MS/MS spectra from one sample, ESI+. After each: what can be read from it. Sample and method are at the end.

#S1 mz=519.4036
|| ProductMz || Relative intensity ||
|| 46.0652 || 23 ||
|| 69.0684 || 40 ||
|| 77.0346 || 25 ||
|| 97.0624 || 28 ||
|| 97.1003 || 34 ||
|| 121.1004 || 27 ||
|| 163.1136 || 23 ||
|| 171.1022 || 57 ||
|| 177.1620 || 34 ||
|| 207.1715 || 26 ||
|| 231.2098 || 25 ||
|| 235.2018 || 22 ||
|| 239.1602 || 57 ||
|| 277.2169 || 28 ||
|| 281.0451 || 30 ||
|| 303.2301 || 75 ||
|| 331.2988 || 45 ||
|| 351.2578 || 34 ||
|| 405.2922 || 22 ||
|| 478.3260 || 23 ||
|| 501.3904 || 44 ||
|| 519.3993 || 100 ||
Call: Tentative composition C32H55O5+. Some main peaks are unassigned, so the spectrum may be mixed.

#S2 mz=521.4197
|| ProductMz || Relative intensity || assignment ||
|| 43.0188 || 30 || C2H3O+ ||
|| 46.0665 || 27 ||  ||
|| 67.0544 || 59 || C5H7+ ||
|| 69.0700 || 29 || C5H9+ ||
|| 71.0867 || 25 ||  ||
|| 81.0710 || 29 ||  ||
|| 83.0855 || 63 || C6H11+ ||
|| 88.9783 || 26 ||  ||
|| 95.0845 || 40 || C7H11+ ||
|| 111.0440 || 100 || C6H7O2+ ||
|| 115.0398 || 54 ||  ||
|| 129.0557 || 60 ||  ||
|| 139.1480 || 31 || C10H19+ ||
|| 161.1320 || 34 || C12H17+ ||
|| 263.2337 || 41 ||  ||
|| 375.3624 || 48 || C26H47O+ ||
|| 387.3264 || 30 || C26H43O2+ ||
|| 391.3538 || 81 || C26H47O2+ ||
|| 405.3687 || 47 ||  ||
|| 467.3860 || 48 || C32H51O2+ (loss of 3 H2O) ||
|| 503.4078 || 75 || C32H55O4+ (loss of H2O) ||
|| 521.4189 || 68 || C32H57O5+ (precursor) ||
Call: Tentative composition C32H57O5+. Confidence 0.80.

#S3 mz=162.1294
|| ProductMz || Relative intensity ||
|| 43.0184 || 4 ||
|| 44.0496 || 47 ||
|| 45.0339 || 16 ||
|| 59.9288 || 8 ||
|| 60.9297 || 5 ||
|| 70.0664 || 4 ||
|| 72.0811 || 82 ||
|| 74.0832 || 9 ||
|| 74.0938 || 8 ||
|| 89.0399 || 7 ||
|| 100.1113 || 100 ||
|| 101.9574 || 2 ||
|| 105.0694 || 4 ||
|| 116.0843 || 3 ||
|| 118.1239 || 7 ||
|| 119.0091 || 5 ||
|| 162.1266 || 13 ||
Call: Fragments with one fitting formula: 100.1113 C6H14N+, 44.0496 C2H6N+. Formula: undetermined. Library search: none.

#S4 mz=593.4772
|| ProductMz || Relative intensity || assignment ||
|| 81.0702 || 20 || C6H9+ ||
|| 97.1029 || 15 ||  ||
|| 121.1002 || 13 || C9H13+ ||
|| 137.1313 || 14 || C10H17+ ||
|| 155.1073 || 19 || C9H15O2+ ||
|| 171.0993 || 17 ||  ||
|| 185.1156 || 16 || C10H17O3+ ||
|| 277.2128 || 14 ||  ||
|| 279.2301 || 28 || C18H31O2+ ||
|| 291.2251 || 11 ||  ||
|| 321.2813 || 11 ||  ||
|| 377.3394 || 12 || C25H45O2+ ||
|| 389.3461 || 14 ||  ||
|| 391.3571 || 32 || C26H47O2+ ||
|| 403.3547 || 51 || C27H47O2+ ||
|| 404.3537 || 21 ||  ||
|| 461.3581 || 13 ||  ||
|| 463.3429 || 24 || C28H47O5+ ||
|| 557.4550 || 57 || C36H61O4+ (loss of 2 H2O) ||
|| 558.4537 || 18 ||  ||
|| 575.4672 || 100 || C36H63O5+ (loss of H2O) ||
|| 576.4731 || 22 ||  ||
Call: C36H65O6+; most likely C36H64O6 as [M+H]+. No structure assigned. Confidence 0.84.

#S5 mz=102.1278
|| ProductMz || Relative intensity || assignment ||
|| 41.0386 || 7 || C3H5+ (loss of C3H11N) ||
|| 44.0503 || 20 || C2H6N+ (loss of C4H10) ||
|| 46.0299 || 5 ||  ||
|| 46.0657 || 28 || C2H8N+ (loss of C4H8) ||
|| 55.9333 || 3 ||  ||
|| 57.0693 || 5 || C4H9+ (loss of C2H7N) ||
|| 57.9419 || 6 ||  ||
|| 58.0657 || 83 || C3H8N+ (loss of C3H8) ||
|| 71.9300 || 8 ||  ||
|| 72.0803 || 14 || C4H10N+ (loss of C2H6) ||
|| 73.9377 || 7 ||  ||
|| 73.9529 || 3 ||  ||
|| 74.0969 || 42 || C4H12N+ (loss of C2H4) ||
|| 102.1278 || 100 || C6H16N+ (precursor) ||
Call: [M+H]+ of C6H15N, probably Triethylamine, CCN(CC)CC. Class: Organonitrogen compounds. Confidence 0.80.
Ranked candidates for C6H15N [M+H]+: Triethylamine, CCN(CC)CC 0.80; not listed 0.20

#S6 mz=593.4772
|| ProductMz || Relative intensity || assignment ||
|| 43.0177 || 10 || C2H3O+ ||
|| 74.0958 || 14 ||  ||
|| 81.0714 || 10 ||  ||
|| 85.0994 || 8 ||  ||
|| 109.1013 || 16 || C8H13+ ||
|| 111.1158 || 8 || C8H15+ ||
|| 121.1013 || 12 || C9H13+ ||
|| 133.1006 || 9 || C10H13+ ||
|| 155.1052 || 20 ||  ||
|| 171.1042 || 12 ||  ||
|| 185.1120 || 17 ||  ||
|| 186.1152 || 10 ||  ||
|| 279.2302 || 18 || C18H31O2+ ||
|| 333.2722 || 8 ||  ||
|| 371.1638 || 8 ||  ||
|| 373.3428 || 10 ||  ||
|| 389.3383 || 14 || C26H45O2+ ||
|| 390.3389 || 8 ||  ||
|| 403.3571 || 29 || C27H47O2+ ||
|| 557.4558 || 22 || C36H61O4+ (loss of 2 H2O) ||
|| 575.4623 || 21 || C36H63O5+ (loss of H2O) ||
|| 593.4737 || 100 || C36H65O6+ (precursor) ||
Call: Tentative composition C36H65O6+. Confidence 0.59.

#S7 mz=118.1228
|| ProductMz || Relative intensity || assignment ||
|| 42.0340 || 4 ||  ||
|| 44.0500 || 96 || C2H6N+ (loss of C4H10O) ||
|| 45.0344 || 35 || C2H5O+ (loss of C4H11N) ||
|| 46.0659 || 12 || C2H8N+ (loss of C4H8O) ||
|| 56.0484 || 3 ||  ||
|| 58.0653 || 72 || C3H8N+ (loss of C3H8O) ||
|| 59.0732 || 100 ||  ||
|| 59.9308 || 2 ||  ||
|| 60.0448 || 2 ||  ||
|| 67.9369 || 3 ||  ||
|| 71.9296 || 3 ||  ||
|| 72.0809 || 81 || C4H10N+ (loss of C2H6O) ||
|| 72.9376 || 3 ||  ||
|| 74.0965 || 22 || C4H12N+ (loss of C2H4O) ||
|| 76.9312 || 2 ||  ||
|| 83.9298 || 2 ||  ||
|| 100.1122 || 46 || C6H14N+ (loss of H2O) ||
|| 118.1225 || 26 || C6H16NO+ (precursor) ||
Call: [M+H]+ of C6H15NO, probably N,N-Diethylethanolamine, CCN(CC)CCO. Class: Organonitrogen compounds. Confidence 0.80.
Ranked candidates for C6H15NO [M+H]+: N,N-Diethylethanolamine, CCN(CC)CCO 0.80; not listed 0.20

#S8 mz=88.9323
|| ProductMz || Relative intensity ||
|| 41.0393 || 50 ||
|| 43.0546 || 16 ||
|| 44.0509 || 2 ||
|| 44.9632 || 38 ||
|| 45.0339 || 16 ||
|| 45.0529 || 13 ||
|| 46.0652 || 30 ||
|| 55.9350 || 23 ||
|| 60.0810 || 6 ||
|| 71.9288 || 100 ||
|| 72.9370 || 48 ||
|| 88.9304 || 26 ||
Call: Probably not a sample metabolite as such: iron adduct ion, FeHO2+. Confidence 0.97.

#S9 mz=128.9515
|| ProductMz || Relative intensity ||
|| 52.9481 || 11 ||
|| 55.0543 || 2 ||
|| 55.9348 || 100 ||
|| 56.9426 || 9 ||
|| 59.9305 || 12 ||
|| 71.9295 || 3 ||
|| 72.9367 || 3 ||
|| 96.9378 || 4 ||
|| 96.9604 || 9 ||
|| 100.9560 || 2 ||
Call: Reads as inorganic or metal-containing ion. Confidence 0.80.

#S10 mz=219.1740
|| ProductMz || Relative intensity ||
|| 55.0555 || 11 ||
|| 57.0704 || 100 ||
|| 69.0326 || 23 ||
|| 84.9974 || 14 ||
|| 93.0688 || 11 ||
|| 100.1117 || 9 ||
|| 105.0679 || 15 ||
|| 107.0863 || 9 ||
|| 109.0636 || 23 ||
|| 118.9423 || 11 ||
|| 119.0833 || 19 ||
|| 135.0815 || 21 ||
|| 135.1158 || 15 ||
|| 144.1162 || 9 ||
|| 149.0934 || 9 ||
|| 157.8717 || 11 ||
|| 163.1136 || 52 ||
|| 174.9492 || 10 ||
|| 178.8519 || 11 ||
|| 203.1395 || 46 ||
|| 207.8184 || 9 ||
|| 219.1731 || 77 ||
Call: C15H23O+; most likely C15H22O as [M+H]+. No structure assigned.

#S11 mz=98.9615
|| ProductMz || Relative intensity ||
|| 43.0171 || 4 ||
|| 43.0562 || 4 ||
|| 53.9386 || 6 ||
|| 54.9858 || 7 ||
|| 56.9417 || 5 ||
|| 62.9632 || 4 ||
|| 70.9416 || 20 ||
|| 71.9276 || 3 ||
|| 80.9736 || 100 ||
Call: Reads as inorganic or metal-containing ion. Confidence 0.80.

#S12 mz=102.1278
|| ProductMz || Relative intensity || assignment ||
|| 41.0390 || 33 || C3H5+ (loss of C3H11N) ||
|| 44.0121 || 4 ||  ||
|| 44.0499 || 18 || C2H6N+ (loss of C4H10) ||
|| 46.0295 || 23 ||  ||
|| 46.0658 || 49 || C2H8N+ (loss of C4H8) ||
|| 47.0492 || 5 ||  ||
|| 55.0522 || 3 ||  ||
|| 55.9296 || 6 ||  ||
|| 57.0560 || 9 ||  ||
|| 57.0690 || 10 || C4H9+ (loss of C2H7N) ||
|| 58.0653 || 100 || C3H8N+ (loss of C3H8) ||
|| 68.9799 || 6 ||  ||
|| 71.9514 || 6 ||  ||
|| 72.0806 || 13 || C4H10N+ (loss of C2H6) ||
|| 72.0971 || 2 ||  ||
|| 72.9370 || 16 ||  ||
|| 73.9371 || 9 ||  ||
|| 74.0964 || 59 || C4H12N+ (loss of C2H4) ||
|| 102.1280 || 63 || C6H16N+ (precursor) ||
Call: [M+H]+ of C6H15N, probably Triethylamine, CCN(CC)CC. Class: Organonitrogen compounds. Confidence 0.79.
Ranked candidates for C6H15N [M+H]+: Triethylamine, CCN(CC)CC 0.79; not listed 0.21

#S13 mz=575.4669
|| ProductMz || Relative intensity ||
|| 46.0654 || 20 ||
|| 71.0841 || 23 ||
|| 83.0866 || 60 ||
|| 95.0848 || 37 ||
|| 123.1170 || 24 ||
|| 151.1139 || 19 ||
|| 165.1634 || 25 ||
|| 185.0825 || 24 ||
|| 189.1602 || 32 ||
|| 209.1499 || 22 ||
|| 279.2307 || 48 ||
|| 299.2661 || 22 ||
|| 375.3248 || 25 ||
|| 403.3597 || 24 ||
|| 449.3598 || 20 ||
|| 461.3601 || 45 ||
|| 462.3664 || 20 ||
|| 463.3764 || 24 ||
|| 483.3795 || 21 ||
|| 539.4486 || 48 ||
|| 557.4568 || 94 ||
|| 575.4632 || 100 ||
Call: Tentative composition C36H63O5+. The call may need more than this one scan.

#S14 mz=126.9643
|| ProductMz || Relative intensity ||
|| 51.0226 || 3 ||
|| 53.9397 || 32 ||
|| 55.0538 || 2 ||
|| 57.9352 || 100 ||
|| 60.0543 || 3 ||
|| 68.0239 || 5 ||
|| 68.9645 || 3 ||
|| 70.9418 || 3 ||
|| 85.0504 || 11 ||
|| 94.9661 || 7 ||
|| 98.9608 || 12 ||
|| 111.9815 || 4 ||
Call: Reads as inorganic or metal-containing ion. Confidence 0.80.

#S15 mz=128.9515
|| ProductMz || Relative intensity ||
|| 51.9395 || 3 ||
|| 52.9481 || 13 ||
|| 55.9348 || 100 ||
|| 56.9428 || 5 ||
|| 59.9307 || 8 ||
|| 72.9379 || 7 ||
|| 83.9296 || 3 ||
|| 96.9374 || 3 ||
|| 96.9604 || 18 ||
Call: Reads as inorganic or metal-containing ion. Confidence 0.80.

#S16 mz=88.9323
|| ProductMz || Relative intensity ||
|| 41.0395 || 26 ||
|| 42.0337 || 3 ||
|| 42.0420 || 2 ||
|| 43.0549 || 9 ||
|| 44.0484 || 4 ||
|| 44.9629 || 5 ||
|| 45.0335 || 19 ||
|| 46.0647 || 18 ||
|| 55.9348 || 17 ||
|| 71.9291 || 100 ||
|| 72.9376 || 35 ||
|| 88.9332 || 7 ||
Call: Probably not a sample metabolite as such: iron adduct ion, FeHO2+. Confidence 0.97.

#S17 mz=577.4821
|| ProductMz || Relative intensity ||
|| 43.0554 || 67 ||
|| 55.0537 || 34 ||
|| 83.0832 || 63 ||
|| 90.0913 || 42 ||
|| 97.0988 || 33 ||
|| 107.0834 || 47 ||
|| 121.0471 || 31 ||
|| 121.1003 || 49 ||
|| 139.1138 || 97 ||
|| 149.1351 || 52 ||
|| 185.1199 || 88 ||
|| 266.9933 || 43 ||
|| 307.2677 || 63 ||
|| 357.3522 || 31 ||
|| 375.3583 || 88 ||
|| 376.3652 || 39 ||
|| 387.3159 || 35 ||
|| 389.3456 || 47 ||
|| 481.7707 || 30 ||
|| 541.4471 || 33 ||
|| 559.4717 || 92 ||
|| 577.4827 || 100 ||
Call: Tentative composition C36H65O5+. Some main peaks are unassigned, so the spectrum may be mixed.

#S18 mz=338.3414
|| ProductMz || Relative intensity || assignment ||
|| 43.0546 || 100 || C3H7+ ||
|| 55.0546 || 36 || C4H7+ ||
|| 57.0701 || 87 || C4H9+ ||
|| 67.0544 || 47 || C5H7+ ||
|| 69.0706 || 94 || C5H9+ ||
|| 71.0859 || 31 || C5H11+ ||
|| 73.0408 || 26 ||  ||
|| 81.0696 || 36 || C6H9+ ||
|| 83.0848 || 27 || C6H11+ ||
|| 86.0596 || 27 || C4H8NO+ ||
|| 95.0858 || 26 || C7H11+ ||
|| 97.0631 || 27 ||  ||
|| 97.1005 || 75 || C7H13+ ||
|| 108.0880 || 33 ||  ||
|| 111.0784 || 29 ||  ||
|| 111.1168 || 56 || C8H15+ ||
|| 114.0907 || 61 || C6H12NO+ ||
|| 123.1155 || 28 || C9H15+ ||
|| 135.1149 || 62 ||  ||
|| 163.1463 || 33 ||  ||
|| 303.3069 || 76 ||  ||
|| 338.3401 || 34 || C22H44NO+ (precursor) ||
Call: Tentatively the lipid FA 22:1 amide (C22H43NO, [M+H]+). Confidence 0.61.

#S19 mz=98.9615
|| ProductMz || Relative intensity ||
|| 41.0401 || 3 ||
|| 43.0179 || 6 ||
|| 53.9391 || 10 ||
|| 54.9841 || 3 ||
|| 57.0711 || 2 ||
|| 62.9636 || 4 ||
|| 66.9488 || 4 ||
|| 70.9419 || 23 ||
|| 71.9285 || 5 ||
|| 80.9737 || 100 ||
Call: Reads as inorganic or metal-containing ion. Confidence 0.80.

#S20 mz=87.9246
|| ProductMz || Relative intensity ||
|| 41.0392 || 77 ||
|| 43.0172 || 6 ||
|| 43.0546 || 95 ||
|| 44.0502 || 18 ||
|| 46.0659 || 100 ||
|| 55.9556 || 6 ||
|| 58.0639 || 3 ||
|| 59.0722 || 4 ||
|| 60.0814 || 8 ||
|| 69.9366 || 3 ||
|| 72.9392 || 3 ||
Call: Formula: undetermined. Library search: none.

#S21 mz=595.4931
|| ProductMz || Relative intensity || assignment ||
|| 74.0969 || 19 ||  ||
|| 81.0691 || 35 || C6H9+ ||
|| 119.0846 || 21 || C9H11+ ||
|| 139.1124 || 50 || C9H15O+ ||
|| 167.1052 || 34 || C10H15O2+ ||
|| 169.1203 || 34 ||  ||
|| 181.1611 || 17 ||  ||
|| 185.1170 || 93 || C10H17O3+ ||
|| 223.1691 || 18 || C14H23O2+ ||
|| 245.2257 || 16 || C18H29+ ||
|| 263.2353 || 25 || C18H31O+ ||
|| 279.2313 || 28 || C18H31O2+ ||
|| 357.3535 || 20 ||  ||
|| 375.3623 || 40 || C26H47O+ ||
|| 391.3556 || 48 || C26H47O2+ ||
|| 392.3589 || 23 ||  ||
|| 405.3688 || 16 ||  ||
|| 406.3740 || 17 ||  ||
|| 435.3437 || 56 || C27H47O4+ ||
|| 559.4693 || 100 || C36H63O4+ (loss of 2 H2O) ||
|| 577.4807 || 85 || C36H65O5+ (loss of H2O) ||
|| 578.4849 || 19 ||  ||
Call: Tentative composition C36H67O6+. Confidence 0.73.
Ranked candidates for C36H66O6 [M+H]+: CCCCCCC1C=CC(CCCCCCCC(=O)O)C(C(O)C(O)CCCCCCCC(=O)O)C1CCCCCC (in silico) 0.10; CCCCCCC(O)CC=CCCCCCCC(C(=O)O)C(=CCCCCCCCCO)CCCCCCCC(=O)O 0.05; CCCCCCC(O)CC=CCCCCCCC(C(=O)O)C(=CCC(O)CCCCCC)CCCCCCCC(=O)O 0.04; not listed 0.81

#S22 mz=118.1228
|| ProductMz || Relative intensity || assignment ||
|| 44.0503 || 90 || C2H6N+ (loss of C4H10O) ||
|| 45.0346 || 41 ||  ||
|| 46.0660 || 9 || C2H8N+ (loss of C4H8O) ||
|| 58.0658 || 76 || C3H8N+ (loss of C3H8O) ||
|| 59.0736 || 100 ||  ||
|| 72.0812 || 61 || C4H10N+ (loss of C2H6O) ||
|| 74.0968 || 26 || C4H12N+ (loss of C2H4O) ||
|| 76.9328 || 3 ||  ||
|| 100.1126 || 48 || C6H14N+ (loss of H2O) ||
|| 118.1223 || 26 || C6H16NO+ (precursor) ||
Call: [M+H]+ of C6H15NO, probably N,N-Diethylethanolamine, CCN(CC)CCO. Class: Organonitrogen compounds. Confidence 0.80.
Ranked candidates for C6H15NO [M+H]+: N,N-Diethylethanolamine, CCN(CC)CCO 0.80; not listed 0.20

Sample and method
Sample origin: Homo sapiens
Instrument: 6545 Q-TOF LC/MS
Dataset: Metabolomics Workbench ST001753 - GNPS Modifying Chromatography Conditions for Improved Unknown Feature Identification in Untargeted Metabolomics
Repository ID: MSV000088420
